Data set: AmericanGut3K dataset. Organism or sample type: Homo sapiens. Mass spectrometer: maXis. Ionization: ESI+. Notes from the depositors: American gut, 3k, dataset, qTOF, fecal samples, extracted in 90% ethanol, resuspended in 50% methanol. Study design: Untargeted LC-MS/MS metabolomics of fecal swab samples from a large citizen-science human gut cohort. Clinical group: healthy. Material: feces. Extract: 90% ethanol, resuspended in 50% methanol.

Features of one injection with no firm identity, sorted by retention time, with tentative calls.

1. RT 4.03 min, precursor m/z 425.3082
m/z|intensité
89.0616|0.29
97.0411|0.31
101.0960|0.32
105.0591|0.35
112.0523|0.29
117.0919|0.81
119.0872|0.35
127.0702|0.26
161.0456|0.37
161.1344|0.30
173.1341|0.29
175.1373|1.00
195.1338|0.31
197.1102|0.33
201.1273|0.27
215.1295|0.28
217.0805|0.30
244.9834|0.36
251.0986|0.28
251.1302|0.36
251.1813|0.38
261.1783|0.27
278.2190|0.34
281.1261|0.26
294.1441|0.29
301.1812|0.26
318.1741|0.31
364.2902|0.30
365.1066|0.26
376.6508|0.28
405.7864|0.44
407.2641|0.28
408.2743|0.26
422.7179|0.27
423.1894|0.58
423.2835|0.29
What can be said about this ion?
Ion formula probably C21H45O8+. A better scan would help confirm this. Much of the strong signal is not assigned to this ion.

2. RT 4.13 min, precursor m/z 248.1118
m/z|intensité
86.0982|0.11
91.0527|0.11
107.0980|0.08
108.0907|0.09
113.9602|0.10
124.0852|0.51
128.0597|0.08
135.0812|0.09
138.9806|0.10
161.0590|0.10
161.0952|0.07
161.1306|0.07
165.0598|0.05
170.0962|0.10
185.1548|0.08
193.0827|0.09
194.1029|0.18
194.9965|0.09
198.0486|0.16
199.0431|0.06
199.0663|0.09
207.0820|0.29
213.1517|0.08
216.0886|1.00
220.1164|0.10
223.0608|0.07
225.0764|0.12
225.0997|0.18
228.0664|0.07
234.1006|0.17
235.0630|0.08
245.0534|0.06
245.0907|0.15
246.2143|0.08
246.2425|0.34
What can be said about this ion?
Low-mass fragments fit 170.0962 C12H12N+, 135.0812 C9H11O+.

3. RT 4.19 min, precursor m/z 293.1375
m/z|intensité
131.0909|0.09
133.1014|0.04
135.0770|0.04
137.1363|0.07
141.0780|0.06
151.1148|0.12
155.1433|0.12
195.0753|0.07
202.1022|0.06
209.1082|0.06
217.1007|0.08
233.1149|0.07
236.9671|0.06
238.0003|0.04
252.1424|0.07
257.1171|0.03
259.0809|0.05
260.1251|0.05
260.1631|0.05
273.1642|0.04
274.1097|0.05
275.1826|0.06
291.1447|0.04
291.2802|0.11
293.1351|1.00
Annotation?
Ion formula probably C14H22NaO5+. A better scan would help confirm this.
